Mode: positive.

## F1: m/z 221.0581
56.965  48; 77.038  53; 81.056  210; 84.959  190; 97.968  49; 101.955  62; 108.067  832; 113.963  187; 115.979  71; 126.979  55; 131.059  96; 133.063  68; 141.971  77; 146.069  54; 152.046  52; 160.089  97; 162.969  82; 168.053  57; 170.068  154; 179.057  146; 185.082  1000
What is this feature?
Likely formula C10H9ClN4 ([M+H]+, ion C10H10ClN4+). RT 59 s.
Candidates for C10H9ClN4 [M+H]+, with the chance of each: 0.29 Cc1cc2cc3n(c2nn1)N=C(Cl)CC3 | 0.71 other
Fragment ions: 77.038 C6H5+ (loss of C4H5ClN4) | 108.067 C6H8N2+• | 131.059 C8H7N2+ (loss of C2H3ClN2) | 185.082 C10H9N4+ (loss of HCl)

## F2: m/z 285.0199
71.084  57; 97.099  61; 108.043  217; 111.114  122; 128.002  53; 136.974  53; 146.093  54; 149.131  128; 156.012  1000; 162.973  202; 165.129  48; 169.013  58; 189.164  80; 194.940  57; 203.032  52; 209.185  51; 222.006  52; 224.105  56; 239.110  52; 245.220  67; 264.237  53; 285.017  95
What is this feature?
Tentatively Sulfaclozine, Nc1ccc(S(=O)(=O)Nc2cncc(Cl)n2)cc1 (C10H9ClN4O2S, [M+H]+). RT 192 s.
Candidates for C10H9ClN4O2S [M+H]+, with the chance of each: 0.56 Sulfaclozine, Nc1ccc(S(=O)(=O)Nc2cncc(Cl)n2)cc1 | 0.26 Sulfachloropyridazine, Nc1ccc(S(=O)(=O)Nc2ccc(Cl)nn2)cc1 | 0.18 other
Fragment ions: 108.043 C6H6NO+ (loss of C4H4ClN3OS) | 156.012 C6H6NO2S+ (loss of C4H4ClN3) | 162.973 C4H4ClN2OS+ (loss of C6H6N2O) | 203.032 C6H8ClN4O2+ (loss of C4H2S) | 222.006 C9H5ClN3O2+ (loss of CH5NS) | 285.017 precursor

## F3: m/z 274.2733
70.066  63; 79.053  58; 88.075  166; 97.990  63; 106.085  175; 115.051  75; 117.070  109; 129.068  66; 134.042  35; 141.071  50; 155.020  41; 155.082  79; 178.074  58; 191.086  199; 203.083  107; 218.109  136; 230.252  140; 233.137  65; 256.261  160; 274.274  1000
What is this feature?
The ion is C16H36NO2+. RT 302 s.

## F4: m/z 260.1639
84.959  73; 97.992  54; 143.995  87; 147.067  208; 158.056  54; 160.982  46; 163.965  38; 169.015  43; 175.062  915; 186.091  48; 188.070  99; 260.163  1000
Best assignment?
Tentatively 2-heptyl-3-hydroxy-4(1H)-Quinolone, CCCCCCCc1nc2ccccc2c(O)c1O or a related isomer (C16H21NO2, [M+H]+). A better scan would help confirm this. RT 313 s.
Candidates for C16H21NO2 [M+H]+, with the chance of each: 0.36 2-heptyl-3-hydroxy-4(1H)-Quinolone, CCCCCCCc1nc2ccccc2c(O)c1O | 0.64 other
Fragment ions: 147.067 C9H9NO+• | 175.062 C10H9NO2+• | 186.091 C12H12NO+ (loss of C4H10O) | 188.070 C11H10NO2+ (loss of C5H12) | 260.163 precursor

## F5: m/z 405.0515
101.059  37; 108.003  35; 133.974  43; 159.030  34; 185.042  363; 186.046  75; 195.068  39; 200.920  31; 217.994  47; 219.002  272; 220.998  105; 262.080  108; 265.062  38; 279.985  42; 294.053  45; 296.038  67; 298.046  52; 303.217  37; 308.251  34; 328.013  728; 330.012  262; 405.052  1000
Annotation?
Likely formula C24H18ClS2 ([M]+, ion C24H18ClS2+). RT 327 s.
Candidates for C24H18ClS2 [M]+, with the chance of each: 0.18 Clc1ccc(Sc2ccc([S+](c3ccccc3)c3ccccc3)cc2)cc1 (in silico) | 0.08 (4-chlorophenyl)-phenyl-(4-phenylsulfanylphenyl)sulfanium, Clc1ccc([S+](c2ccccc2)c2ccc(Sc3ccccc3)cc2)cc1 | 0.74 other
Fragment ions: 185.042 C12H9S+ | 219.002 C12H8ClS+ (loss of C12H10S) | 262.080 C18H14S+• | 328.013 C18H13ClS2+• | 405.052 precursor

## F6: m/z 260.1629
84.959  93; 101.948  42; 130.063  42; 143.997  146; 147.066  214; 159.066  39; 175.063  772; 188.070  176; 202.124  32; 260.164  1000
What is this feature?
Tentatively 2-heptyl-3-hydroxy-4(1H)-Quinolone, CCCCCCCc1nc2ccccc2c(O)c1O (C16H21NO2, [M+H]+). Likely class: Quinolines and derivatives. RT 331 s.
Candidates for C16H21NO2 [M+H]+, with the chance of each: 0.62 2-heptyl-3-hydroxy-4(1H)-Quinolone, CCCCCCCc1nc2ccccc2c(O)c1O | 0.05 2-heptan-2-yl-3-hydroxy-1H-quinolin-4-one, CCCCCC(C)c1[nH]c2ccccc2c(=O)c1O | 0.33 other
Fragment ions: 147.066 C9H9NO+• | 175.063 C10H9NO2+• | 188.070 C11H10NO2+ (loss of C5H12) | 260.164 precursor

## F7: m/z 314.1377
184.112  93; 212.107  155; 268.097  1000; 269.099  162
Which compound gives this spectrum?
Likely Coumarin 314, CCOC(=O)c1cc2cc3c4c(c2oc1=O)CCCN4CCC3 (C18H19NO4, [M+H]+). Likely class: Coumarins and derivatives. RT 335 s.
Candidates for C18H19NO4 [M+H]+, with the chance of each: 0.84 Coumarin 314, CCOC(=O)c1cc2cc3c4c(c2oc1=O)CCCN4CCC3 | 0.16 other
Fragment ions: 184.112 C13H14N+ (loss of C5H6O4) | 212.107 C14H14NO+ (loss of C4H6O3) | 268.097 C16H14NO3+ (loss of C2H6O)

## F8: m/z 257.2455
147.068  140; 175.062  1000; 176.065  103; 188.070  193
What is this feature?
Best ion formula, uncertain: C16H33O2+. A better scan would help confirm this. Some main peaks are unassigned, so the spectrum may be mixed. RT 458 s.

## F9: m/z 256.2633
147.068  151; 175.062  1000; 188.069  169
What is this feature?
The ion is C16H34NO+. A better scan would help confirm this. Some main peaks are unassigned, so the spectrum may be mixed. RT 504 s.

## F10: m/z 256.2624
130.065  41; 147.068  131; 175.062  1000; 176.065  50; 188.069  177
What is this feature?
The ion is C16H34NO+. A better scan would help confirm this. Some main peaks are unassigned, so the spectrum may be mixed. RT 506 s.

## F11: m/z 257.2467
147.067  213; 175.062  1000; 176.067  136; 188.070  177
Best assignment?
Best ion formula, uncertain: C16H33O2+. A better scan would help confirm this. Some main peaks are unassigned, so the spectrum may be mixed. RT 530 s.

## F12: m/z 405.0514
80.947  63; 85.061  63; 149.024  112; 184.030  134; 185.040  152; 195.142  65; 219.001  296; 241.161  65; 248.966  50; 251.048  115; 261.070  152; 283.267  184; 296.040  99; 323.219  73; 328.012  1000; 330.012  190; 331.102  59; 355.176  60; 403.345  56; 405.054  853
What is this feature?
Likely formula C24H18ClS2 ([M]+, ion C24H18ClS2+). RT 534 s.
Candidates for C24H18ClS2 [M]+, with the chance of each: 0.18 Clc1ccc(Sc2ccc([S+](c3ccccc3)c3ccccc3)cc2)cc1 (in silico) | 0.08 (4-chlorophenyl)-phenyl-(4-phenylsulfanylphenyl)sulfanium, Clc1ccc([S+](c2ccccc2)c2ccc(Sc3ccccc3)cc2)cc1 | 0.74 other
Fragment ions: 185.040 C12H9S+ | 219.001 C12H8ClS+ (loss of C12H10S) | 405.054 precursor

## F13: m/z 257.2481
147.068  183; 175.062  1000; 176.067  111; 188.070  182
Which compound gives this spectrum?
Best ion formula, uncertain: C16H33O2+. A better scan would help confirm this. Some main peaks are unassigned, so the spectrum may be mixed. RT 536 s.

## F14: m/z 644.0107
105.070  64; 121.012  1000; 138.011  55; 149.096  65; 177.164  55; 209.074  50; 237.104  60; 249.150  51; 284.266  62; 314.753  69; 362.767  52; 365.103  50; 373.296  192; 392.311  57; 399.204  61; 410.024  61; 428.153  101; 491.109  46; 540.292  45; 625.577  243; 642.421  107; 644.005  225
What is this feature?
Fragments with one fitting formula: 149.096 C10H13O+, 105.070 C8H9+. RT 542 s.

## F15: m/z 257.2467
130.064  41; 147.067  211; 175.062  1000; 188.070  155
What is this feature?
Best ion formula, uncertain: C16H33O2+. A better scan would help confirm this. Some main peaks are unassigned, so the spectrum may be mixed. RT 546 s.

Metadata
MS platform: impact
Run type: standard
Study: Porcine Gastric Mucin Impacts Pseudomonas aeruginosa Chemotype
